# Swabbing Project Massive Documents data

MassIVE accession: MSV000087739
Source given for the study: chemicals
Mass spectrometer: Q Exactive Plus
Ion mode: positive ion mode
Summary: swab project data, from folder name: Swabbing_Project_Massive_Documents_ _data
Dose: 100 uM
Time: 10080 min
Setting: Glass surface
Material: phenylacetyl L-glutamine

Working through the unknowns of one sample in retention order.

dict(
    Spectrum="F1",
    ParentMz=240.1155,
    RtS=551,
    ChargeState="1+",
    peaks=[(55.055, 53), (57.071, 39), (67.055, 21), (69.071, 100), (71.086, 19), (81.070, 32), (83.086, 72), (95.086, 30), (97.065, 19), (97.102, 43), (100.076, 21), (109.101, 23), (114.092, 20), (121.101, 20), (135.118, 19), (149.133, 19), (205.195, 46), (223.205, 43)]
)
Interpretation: Best ion formula, uncertain: C13H19ClNO+. Estimated probability 0.53.
Assigned peaks: 55.055: C4H7+ | 57.071: C4H9+ | 67.055: C5H7+ | 69.071: C5H9+ | 71.086: C5H11+ | 81.070: C6H9+ | 83.086: C6H11+ | 95.086: C7H11+ | 97.065: C6H9O+ | 97.102: C7H13+ | 100.076: C5H10NO+ | 109.101: C8H13+ | 114.092: C6H12NO+ | 121.101: C9H13+ | 135.118: C10H15+ | 149.133: C11H17+ loss of C2H2ClNO

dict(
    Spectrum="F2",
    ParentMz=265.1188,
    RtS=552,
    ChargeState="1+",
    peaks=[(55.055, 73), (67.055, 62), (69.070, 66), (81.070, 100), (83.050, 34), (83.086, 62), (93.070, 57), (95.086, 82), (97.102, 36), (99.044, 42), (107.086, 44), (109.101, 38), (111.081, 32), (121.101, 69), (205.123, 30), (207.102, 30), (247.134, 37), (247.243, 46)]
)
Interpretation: The ion is C13H17N2O4+. This scan alone may not settle the call. Estimated probability 0.93.
Assigned peaks: 55.055: C4H7+ | 67.055: C5H7+ | 69.070: C5H9+ | 81.070: C6H9+ | 83.050: C5H7O+ | 83.086: C6H11+ | 93.070: C7H9+ | 95.086: C7H11+ | 97.102: C7H13+ | 99.044: C5H7O2+ | 107.086: C8H11+ | 109.101: C8H13+ | 111.081: C7H11O+ | 121.101: C9H13+ | 207.102: C12H15O3+ loss of CH2N2O

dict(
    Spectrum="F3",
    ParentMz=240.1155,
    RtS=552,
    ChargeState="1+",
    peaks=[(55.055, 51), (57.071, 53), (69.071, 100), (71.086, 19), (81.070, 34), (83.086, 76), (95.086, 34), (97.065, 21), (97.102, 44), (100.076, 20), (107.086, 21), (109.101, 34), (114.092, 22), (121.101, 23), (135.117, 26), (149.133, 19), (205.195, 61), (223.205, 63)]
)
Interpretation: Best ion formula, uncertain: C13H19ClNO+. Estimated probability 0.53.
Assigned peaks: 55.055: C4H7+ | 57.071: C4H9+ | 69.071: C5H9+ | 71.086: C5H11+ | 81.070: C6H9+ | 83.086: C6H11+ | 95.086: C7H11+ | 97.065: C6H9O+ | 97.102: C7H13+ | 100.076: C5H10NO+ | 107.086: C8H11+ | 109.101: C8H13+ | 114.092: C6H12NO+ | 121.101: C9H13+ | 135.117: C10H15+ | 149.133: C11H17+ loss of C2H2ClNO

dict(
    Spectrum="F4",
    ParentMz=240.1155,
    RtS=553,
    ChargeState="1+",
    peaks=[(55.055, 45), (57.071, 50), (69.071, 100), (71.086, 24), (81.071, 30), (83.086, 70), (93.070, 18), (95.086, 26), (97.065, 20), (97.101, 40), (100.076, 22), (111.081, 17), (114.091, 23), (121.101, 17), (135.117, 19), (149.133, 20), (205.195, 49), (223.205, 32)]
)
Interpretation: Best ion formula, uncertain: C13H19ClNO+. Estimated probability 0.53.
Assigned peaks: 55.055: C4H7+ | 57.071: C4H9+ | 69.071: C5H9+ | 71.086: C5H11+ | 81.071: C6H9+ | 83.086: C6H11+ | 93.070: C7H9+ | 95.086: C7H11+ | 97.065: C6H9O+ | 97.101: C7H13+ | 100.076: C5H10NO+ | 111.081: C7H11O+ | 114.091: C6H12NO+ | 121.101: C9H13+ | 135.117: C10H15+ | 149.133: C11H17+ loss of C2H2ClNO

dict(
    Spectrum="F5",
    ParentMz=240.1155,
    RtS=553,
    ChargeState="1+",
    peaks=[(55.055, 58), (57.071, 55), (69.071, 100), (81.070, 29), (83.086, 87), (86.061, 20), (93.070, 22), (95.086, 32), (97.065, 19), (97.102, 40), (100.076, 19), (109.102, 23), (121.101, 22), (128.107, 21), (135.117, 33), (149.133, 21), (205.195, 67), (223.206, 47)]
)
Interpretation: Best ion formula, uncertain: C13H19ClNO+. Estimated probability 0.53.
Assigned peaks: 55.055: C4H7+ | 57.071: C4H9+ | 69.071: C5H9+ | 81.070: C6H9+ | 83.086: C6H11+ | 86.061: C4H8NO+ | 93.070: C7H9+ | 95.086: C7H11+ | 97.065: C6H9O+ | 97.102: C7H13+ | 100.076: C5H10NO+ | 109.102: C8H13+ | 121.101: C9H13+ | 128.107: C7H14NO+ | 135.117: C10H15+ | 149.133: C11H17+ loss of C2H2ClNO

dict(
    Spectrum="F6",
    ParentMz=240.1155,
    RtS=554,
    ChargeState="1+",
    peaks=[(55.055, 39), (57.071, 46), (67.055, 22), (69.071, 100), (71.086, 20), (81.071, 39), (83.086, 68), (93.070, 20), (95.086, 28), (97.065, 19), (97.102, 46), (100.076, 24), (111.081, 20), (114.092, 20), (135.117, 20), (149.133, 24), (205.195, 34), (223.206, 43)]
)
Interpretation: Best ion formula, uncertain: C13H19ClNO+. Estimated probability 0.53.
Assigned peaks: 55.055: C4H7+ | 57.071: C4H9+ | 67.055: C5H7+ | 69.071: C5H9+ | 71.086: C5H11+ | 81.071: C6H9+ | 83.086: C6H11+ | 93.070: C7H9+ | 95.086: C7H11+ | 97.065: C6H9O+ | 97.102: C7H13+ | 100.076: C5H10NO+ | 111.081: C7H11O+ | 114.092: C6H12NO+ | 135.117: C10H15+ | 149.133: C11H17+ loss of C2H2ClNO

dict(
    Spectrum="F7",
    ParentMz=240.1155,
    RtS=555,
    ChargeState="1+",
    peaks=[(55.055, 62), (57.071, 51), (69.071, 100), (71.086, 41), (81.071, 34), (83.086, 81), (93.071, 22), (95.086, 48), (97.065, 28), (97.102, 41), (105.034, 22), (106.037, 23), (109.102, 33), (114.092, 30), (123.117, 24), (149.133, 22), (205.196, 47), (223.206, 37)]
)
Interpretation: Best ion formula, uncertain: C13H19ClNO+. Estimated probability 0.53.
Assigned peaks: 55.055: C4H7+ | 57.071: C4H9+ | 69.071: C5H9+ | 71.086: C5H11+ | 81.071: C6H9+ | 83.086: C6H11+ | 93.071: C7H9+ | 95.086: C7H11+ | 97.065: C6H9O+ | 97.102: C7H13+ | 105.034: C7H5O+ | 109.102: C8H13+ | 114.092: C6H12NO+ | 123.117: C9H15+ | 149.133: C11H17+ loss of C2H2ClNO

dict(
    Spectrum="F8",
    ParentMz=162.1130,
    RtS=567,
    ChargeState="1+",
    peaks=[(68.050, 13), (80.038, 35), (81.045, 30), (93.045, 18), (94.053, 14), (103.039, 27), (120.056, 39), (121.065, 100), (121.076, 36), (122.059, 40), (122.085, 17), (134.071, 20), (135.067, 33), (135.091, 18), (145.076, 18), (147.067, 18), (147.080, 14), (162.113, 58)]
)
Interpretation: The ion is C7H16NO3+. This scan alone may not settle the call.

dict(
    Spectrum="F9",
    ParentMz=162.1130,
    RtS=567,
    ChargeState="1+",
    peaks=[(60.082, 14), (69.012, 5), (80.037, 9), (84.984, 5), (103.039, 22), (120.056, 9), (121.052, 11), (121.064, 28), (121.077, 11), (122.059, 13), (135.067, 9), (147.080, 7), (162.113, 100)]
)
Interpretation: The ion is C7H16NO3+.

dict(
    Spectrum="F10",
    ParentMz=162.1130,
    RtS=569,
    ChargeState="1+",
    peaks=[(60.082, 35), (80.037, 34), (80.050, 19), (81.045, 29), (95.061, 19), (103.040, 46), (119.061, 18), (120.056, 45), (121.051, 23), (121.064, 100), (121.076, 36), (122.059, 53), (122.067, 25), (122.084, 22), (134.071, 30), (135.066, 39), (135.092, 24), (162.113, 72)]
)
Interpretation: The ion is C7H16NO3+. Some main peaks are unassigned, so the spectrum may be mixed.

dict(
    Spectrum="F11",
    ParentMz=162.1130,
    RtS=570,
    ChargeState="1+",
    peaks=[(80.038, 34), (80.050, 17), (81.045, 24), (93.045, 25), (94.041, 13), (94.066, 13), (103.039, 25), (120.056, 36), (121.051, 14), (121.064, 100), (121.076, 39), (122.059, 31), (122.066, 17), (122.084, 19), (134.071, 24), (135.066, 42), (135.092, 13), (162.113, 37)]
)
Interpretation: The ion is C7H16NO3+. This scan alone may not settle the call. Some main peaks are unassigned, so the spectrum may be mixed.

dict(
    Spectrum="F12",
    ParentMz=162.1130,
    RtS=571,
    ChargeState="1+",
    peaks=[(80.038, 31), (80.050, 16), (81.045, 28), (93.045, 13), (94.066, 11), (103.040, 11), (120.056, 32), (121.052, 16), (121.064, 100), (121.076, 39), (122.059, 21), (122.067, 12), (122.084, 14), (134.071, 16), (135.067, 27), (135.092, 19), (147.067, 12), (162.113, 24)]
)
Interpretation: The ion is C7H16NO3+. This scan alone may not settle the call. Some main peaks are unassigned, so the spectrum may be mixed.

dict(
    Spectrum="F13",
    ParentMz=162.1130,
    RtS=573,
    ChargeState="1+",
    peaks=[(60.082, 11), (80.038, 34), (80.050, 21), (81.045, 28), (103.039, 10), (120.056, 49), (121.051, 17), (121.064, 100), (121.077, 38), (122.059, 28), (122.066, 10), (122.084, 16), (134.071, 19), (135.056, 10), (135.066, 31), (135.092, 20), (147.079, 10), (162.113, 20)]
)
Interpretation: The ion is C7H16NO3+. Some main peaks are unassigned, so the spectrum may be mixed.

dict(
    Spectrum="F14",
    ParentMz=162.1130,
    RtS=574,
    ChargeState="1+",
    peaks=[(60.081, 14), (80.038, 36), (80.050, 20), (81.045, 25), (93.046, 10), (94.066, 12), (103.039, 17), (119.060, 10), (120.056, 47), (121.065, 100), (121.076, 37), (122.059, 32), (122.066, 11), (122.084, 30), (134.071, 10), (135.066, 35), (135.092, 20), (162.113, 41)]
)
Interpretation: The ion is C7H16NO3+. This scan alone may not settle the call. Some main peaks are unassigned, so the spectrum may be mixed.

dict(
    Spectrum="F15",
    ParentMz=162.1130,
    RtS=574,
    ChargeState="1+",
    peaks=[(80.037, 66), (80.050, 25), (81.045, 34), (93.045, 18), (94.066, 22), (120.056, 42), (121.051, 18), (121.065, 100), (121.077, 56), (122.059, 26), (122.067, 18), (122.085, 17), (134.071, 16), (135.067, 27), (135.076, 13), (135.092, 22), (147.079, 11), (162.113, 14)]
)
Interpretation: The ion is C7H16NO3+. This scan alone may not settle the call. Some main peaks are unassigned, so the spectrum may be mixed.

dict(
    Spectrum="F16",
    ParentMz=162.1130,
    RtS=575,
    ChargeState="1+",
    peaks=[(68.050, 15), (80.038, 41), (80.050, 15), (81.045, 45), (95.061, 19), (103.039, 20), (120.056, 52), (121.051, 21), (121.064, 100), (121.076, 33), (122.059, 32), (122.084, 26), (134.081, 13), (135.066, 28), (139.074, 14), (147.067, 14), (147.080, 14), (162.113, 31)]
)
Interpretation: The ion is C7H16NO3+. This scan alone may not settle the call. Some main peaks are unassigned, so the spectrum may be mixed.

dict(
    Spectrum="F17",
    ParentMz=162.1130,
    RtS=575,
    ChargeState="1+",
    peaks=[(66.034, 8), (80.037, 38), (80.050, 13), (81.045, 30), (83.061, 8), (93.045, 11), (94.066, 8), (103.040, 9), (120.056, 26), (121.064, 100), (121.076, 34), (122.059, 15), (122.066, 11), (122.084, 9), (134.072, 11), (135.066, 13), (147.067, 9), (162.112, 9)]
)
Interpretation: The ion is C7H16NO3+. This scan alone may not settle the call. Some main peaks are unassigned, so the spectrum may be mixed.

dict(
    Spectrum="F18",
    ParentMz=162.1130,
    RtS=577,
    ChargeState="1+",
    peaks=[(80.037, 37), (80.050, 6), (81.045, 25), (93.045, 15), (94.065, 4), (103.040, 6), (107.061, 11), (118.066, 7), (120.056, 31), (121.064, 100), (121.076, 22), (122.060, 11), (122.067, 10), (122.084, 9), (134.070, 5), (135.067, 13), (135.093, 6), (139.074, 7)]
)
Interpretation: The ion is C7H16NO3+. This scan alone may not settle the call. Some main peaks are unassigned, so the spectrum may be mixed.

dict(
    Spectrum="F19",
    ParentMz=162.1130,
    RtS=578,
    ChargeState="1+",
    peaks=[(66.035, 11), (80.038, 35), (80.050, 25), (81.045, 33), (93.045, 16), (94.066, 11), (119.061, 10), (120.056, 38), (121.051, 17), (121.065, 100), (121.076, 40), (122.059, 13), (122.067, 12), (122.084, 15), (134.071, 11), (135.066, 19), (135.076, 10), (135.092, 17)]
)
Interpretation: The ion is C7H16NO3+. This scan alone may not settle the call. Some main peaks are unassigned, so the spectrum may be mixed.

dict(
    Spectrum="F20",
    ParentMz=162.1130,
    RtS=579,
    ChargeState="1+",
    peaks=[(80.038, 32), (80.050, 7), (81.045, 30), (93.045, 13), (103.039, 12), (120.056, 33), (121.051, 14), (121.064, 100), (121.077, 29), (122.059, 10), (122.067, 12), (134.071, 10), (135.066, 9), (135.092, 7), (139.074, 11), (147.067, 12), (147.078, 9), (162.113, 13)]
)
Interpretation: The ion is C7H16NO3+. This scan alone may not settle the call. Some main peaks are unassigned, so the spectrum may be mixed.

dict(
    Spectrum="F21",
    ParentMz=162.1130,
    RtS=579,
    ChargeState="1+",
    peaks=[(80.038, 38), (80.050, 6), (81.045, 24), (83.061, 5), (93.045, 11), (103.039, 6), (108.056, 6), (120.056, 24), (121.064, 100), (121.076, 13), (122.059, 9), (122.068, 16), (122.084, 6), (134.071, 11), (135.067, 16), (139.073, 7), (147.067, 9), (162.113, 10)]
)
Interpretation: The ion is C7H16NO3+. This scan alone may not settle the call. Some main peaks are unassigned, so the spectrum may be mixed.

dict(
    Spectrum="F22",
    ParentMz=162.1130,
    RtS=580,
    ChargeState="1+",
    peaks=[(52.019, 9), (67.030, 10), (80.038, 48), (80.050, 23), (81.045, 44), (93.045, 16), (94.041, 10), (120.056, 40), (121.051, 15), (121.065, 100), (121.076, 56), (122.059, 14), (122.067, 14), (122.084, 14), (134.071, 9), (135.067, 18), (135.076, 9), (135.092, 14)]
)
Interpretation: The ion is C7H16NO3+. This scan alone may not settle the call. Some main peaks are unassigned, so the spectrum may be mixed.

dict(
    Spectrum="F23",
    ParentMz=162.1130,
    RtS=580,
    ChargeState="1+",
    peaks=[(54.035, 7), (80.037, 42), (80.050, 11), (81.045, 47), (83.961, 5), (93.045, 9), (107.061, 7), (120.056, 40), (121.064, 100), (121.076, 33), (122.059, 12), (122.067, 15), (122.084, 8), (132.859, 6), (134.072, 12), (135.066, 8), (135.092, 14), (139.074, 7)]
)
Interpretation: The ion is C7H16NO3+. This scan alone may not settle the call. Some main peaks are unassigned, so the spectrum may be mixed.

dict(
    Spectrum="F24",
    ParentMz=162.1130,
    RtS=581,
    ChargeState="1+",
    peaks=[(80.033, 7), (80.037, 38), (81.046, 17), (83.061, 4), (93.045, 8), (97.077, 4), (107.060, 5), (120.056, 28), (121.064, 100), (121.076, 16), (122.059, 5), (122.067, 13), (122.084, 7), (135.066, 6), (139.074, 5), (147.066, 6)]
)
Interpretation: The ion is C7H16NO3+. This scan alone may not settle the call. Some main peaks are unassigned, so the spectrum may be mixed.

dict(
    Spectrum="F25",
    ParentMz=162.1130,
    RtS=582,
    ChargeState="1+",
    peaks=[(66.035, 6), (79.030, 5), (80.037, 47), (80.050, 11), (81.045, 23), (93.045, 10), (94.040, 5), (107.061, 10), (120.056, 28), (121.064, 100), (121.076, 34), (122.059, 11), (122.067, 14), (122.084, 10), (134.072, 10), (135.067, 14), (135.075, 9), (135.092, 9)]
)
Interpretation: The ion is C7H16NO3+. This scan alone may not settle the call. Some main peaks are unassigned, so the spectrum may be mixed.
